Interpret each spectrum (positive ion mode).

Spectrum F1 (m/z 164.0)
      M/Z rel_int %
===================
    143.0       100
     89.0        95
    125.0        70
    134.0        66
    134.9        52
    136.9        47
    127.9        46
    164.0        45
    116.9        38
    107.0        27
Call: Likely inorganic or metal-containing ion. Estimated probability 0.65. tR 1.4 min.

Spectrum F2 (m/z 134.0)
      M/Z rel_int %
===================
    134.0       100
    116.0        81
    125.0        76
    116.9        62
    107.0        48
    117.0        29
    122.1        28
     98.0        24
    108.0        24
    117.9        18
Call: Likely inorganic or metal-containing ion. Estimated probability 0.80. tR 1.6 min.

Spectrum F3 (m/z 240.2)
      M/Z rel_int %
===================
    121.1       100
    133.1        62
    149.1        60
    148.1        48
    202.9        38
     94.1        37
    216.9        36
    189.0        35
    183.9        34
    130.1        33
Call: Tentatively Salbutamol, CC(C)(C)NCC(O)c1ccc(O)c(CO)c1 (C13H21NO3, [M+H]+). tR 1.2 min.

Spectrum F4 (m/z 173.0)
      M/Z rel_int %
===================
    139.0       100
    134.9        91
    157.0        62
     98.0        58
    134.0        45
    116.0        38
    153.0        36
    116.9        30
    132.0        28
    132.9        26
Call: Likely inorganic or metal-containing ion. Estimated probability 0.65. tR 1.0 min.

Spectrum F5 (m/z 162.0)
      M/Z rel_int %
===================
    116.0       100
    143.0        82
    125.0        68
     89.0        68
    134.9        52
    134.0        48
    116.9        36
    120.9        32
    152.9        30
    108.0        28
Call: Likely inorganic or metal-containing ion. Estimated probability 0.80. tR 1.0 min.

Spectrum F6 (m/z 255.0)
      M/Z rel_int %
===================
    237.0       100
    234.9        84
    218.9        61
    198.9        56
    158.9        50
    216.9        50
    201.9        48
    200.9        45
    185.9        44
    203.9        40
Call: Likely inorganic or metal-containing ion. Estimated probability 0.65. tR 1.4 min.

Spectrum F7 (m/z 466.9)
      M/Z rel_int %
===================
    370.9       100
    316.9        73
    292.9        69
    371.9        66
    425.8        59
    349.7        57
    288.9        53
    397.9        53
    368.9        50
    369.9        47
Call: Likely inorganic or metal-containing ion. Estimated probability 0.65. tR 1.4 min.

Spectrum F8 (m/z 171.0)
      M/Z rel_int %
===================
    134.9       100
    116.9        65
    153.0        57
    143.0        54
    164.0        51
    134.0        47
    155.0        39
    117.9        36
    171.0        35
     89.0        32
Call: Likely inorganic or metal-containing ion. Estimated probability 0.65. tR 1.1 min.

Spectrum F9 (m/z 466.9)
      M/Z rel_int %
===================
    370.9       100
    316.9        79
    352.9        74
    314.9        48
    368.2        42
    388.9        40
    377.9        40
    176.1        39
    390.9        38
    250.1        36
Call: Likely inorganic or metal-containing ion. Estimated probability 0.65. tR 1.3 min.

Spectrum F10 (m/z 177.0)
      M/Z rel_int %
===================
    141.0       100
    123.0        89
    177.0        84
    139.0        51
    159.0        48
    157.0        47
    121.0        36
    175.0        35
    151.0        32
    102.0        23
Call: Likely inorganic or metal-containing ion. Estimated probability 0.65. tR 1.1 min.

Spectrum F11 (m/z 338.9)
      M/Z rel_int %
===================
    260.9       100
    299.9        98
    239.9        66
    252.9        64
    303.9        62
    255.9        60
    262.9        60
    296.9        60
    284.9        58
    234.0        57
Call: Likely inorganic or metal-containing ion. Estimated probability 0.65. tR 1.4 min.

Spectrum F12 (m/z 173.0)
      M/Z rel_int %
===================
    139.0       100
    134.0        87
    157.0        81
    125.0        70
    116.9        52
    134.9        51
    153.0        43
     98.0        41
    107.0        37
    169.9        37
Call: Likely inorganic or metal-containing ion. Estimated probability 0.65. tR 1.1 min.

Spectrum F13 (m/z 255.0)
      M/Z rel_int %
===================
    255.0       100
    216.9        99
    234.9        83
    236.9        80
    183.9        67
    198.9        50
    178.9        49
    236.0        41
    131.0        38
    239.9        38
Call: Likely inorganic or metal-containing ion. Estimated probability 0.65. tR 1.4 min.

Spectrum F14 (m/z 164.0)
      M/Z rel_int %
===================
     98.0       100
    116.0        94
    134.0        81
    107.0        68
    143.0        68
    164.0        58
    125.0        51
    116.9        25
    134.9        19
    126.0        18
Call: Likely inorganic or metal-containing ion. Estimated probability 0.80. tR 1.6 min.

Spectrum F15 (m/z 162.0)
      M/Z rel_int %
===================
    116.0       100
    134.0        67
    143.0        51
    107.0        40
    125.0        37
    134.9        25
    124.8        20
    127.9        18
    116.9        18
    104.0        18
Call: Likely inorganic or metal-containing ion. Estimated probability 0.65. tR 1.5 min.

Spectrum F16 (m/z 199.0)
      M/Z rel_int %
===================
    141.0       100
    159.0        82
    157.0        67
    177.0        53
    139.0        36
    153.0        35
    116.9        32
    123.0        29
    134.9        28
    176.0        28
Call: Likely inorganic or metal-containing ion. Estimated probability 0.80. tR 1.0 min.

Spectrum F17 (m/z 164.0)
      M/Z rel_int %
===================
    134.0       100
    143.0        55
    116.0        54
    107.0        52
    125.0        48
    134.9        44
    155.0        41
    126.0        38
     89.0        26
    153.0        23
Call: Likely inorganic or metal-containing ion. Estimated probability 0.80. tR 1.1 min.

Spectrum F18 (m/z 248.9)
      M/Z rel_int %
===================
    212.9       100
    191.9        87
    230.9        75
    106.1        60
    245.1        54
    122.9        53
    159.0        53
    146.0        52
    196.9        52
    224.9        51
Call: Likely inorganic or metal-containing ion. Estimated probability 0.65. tR 1.4 min.

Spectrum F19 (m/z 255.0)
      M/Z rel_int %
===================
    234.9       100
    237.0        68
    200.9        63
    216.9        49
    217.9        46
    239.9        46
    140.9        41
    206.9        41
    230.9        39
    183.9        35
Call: Likely inorganic or metal-containing ion. Estimated probability 0.65. tR 1.5 min.

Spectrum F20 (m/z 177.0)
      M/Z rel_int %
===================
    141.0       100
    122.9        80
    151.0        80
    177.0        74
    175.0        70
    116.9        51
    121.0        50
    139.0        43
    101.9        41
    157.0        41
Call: Likely inorganic or metal-containing ion. Estimated probability 0.65. tR 1.1 min.

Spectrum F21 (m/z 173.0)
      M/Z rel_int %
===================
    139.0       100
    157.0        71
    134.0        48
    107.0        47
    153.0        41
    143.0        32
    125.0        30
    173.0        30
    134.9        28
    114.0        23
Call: Likely inorganic or metal-containing ion. Estimated probability 0.65. tR 1.0 min.

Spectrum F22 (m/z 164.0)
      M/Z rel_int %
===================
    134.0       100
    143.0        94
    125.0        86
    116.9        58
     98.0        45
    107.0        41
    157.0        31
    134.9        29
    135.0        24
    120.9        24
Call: Likely inorganic or metal-containing ion. Estimated probability 0.80. tR 1.5 min.

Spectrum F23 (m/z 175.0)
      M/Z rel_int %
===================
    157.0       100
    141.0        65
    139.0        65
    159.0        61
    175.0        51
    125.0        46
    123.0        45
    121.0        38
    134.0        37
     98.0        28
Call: Likely inorganic or metal-containing ion. Estimated probability 0.65. tR 1.1 min.

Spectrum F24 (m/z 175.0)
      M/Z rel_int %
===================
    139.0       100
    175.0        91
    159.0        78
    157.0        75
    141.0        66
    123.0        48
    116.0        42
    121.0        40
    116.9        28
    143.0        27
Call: Likely inorganic or metal-containing ion. Estimated probability 0.80. tR 1.4 min.

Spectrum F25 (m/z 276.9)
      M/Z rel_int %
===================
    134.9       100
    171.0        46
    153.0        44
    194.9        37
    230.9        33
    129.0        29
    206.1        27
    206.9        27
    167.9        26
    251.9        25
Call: Likely inorganic or metal-containing ion. Estimated probability 0.65. tR 1.2 min.

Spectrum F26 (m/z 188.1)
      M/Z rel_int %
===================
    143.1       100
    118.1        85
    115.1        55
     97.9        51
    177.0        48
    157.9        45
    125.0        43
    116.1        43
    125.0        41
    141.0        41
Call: Tentative composition C11H10NO2+. A better scan would help confirm this. tR 1.4 min.

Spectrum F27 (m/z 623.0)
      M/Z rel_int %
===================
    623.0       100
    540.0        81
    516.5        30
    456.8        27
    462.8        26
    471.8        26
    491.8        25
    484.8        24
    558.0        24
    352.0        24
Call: Likely inorganic or metal-containing ion. Estimated probability 0.65. tR 1.3 min.

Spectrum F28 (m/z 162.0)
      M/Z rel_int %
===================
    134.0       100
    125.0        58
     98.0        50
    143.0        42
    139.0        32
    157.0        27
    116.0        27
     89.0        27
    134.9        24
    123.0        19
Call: Likely inorganic or metal-containing ion. Estimated probability 0.80. tR 1.2 min.

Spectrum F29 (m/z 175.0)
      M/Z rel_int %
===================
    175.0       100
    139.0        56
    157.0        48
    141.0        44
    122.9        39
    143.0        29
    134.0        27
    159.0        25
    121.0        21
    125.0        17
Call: Likely inorganic or metal-containing ion. Estimated probability 0.80. tR 1.3 min.

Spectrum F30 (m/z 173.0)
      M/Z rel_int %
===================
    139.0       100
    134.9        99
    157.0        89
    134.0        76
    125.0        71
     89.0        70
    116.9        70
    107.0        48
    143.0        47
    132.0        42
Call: Likely inorganic or metal-containing ion. Estimated probability 0.65. tR 1.1 min.

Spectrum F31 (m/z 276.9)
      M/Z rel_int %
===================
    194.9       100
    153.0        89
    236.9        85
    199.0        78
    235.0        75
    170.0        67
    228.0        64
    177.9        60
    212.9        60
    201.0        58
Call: Likely inorganic or metal-containing ion. Estimated probability 0.65. tR 1.4 min.

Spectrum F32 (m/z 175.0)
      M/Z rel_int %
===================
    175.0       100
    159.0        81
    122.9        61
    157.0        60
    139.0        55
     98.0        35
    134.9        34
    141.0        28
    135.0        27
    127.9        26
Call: Likely inorganic or metal-containing ion. Estimated probability 0.65. tR 1.5 min.

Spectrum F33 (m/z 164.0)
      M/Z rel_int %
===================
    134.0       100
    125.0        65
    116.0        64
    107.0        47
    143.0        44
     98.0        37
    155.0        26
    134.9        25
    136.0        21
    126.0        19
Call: Likely inorganic or metal-containing ion. Estimated probability 0.80. tR 1.1 min.

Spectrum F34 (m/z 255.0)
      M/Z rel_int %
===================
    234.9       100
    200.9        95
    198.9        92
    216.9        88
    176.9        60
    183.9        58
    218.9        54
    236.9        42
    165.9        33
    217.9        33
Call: Likely inorganic or metal-containing ion. Estimated probability 0.65. tR 1.4 min.

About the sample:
Organism: Homo sapiens
Acquired on: maXis
Study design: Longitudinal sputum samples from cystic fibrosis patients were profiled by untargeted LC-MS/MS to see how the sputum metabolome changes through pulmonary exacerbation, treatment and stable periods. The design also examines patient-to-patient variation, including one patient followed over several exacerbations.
Material: sputum
Clinical group: cystic fibrosis
Extract: ethyl acetate then methanol
Method: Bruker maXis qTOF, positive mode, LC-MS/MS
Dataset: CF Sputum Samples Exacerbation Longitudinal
Tags: cystic fibrosis, sputum
Accession: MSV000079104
